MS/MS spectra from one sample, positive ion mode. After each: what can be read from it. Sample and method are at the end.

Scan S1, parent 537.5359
m/z 281.294 | 19 [C18H37N2+]; 282.279 | 100 [C18H36NO+]; 283.281 | 25; 299.305 | 25 [C18H39N2O+]; 300.310 | 5; 537.537 | 5 [precursor].
Call: Tentatively N-[2-(hexadecanoylamino)ethyl]hexadecanamide, CCCCCCCCCCCCCCCC(=O)NCCNC(=O)CCCCCCCCCCCCCCC or a related isomer (C34H68N2O2, [M+H]+). Likely class: Fatty Acyls. (p = 0.68). Elutes at 715 s.
Ranked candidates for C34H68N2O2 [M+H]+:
- N-[2-(hexadecanoylamino)ethyl]hexadecanamide, CCCCCCCCCCCCCCCC(=O)NCCNC(=O)CCCCCCCCCCCCCCC: 68%
- other: 32%

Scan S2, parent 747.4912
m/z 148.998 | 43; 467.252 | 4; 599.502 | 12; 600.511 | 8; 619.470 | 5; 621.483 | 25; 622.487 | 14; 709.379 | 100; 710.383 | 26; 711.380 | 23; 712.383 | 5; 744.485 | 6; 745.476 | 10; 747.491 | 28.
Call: Ion formula C41H73NaO8P+; adduct and structure open. This scan alone may not settle the call. Much of the strong signal is not assigned to this ion. Elutes at 779 s.

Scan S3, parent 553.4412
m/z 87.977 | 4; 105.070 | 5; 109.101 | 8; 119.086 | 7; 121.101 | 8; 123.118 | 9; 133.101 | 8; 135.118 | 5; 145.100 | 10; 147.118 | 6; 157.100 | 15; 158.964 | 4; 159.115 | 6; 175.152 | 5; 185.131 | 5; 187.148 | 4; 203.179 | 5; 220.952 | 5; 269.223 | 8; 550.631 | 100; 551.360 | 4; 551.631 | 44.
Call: By mass alone: 157.100 C12H13+, 133.101 C10H13+, 121.101 C9H13+, 119.086 C9H11+, 109.101 C8H13+, 105.070 C8H9+. No confident formula. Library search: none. Elutes at 779 s.

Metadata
Source given for the study: food metagenome
Instrument: maXis
Study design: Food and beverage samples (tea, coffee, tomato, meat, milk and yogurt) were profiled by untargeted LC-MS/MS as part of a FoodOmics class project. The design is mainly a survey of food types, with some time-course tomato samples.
Material: tomato
Extract: ethanol
Method: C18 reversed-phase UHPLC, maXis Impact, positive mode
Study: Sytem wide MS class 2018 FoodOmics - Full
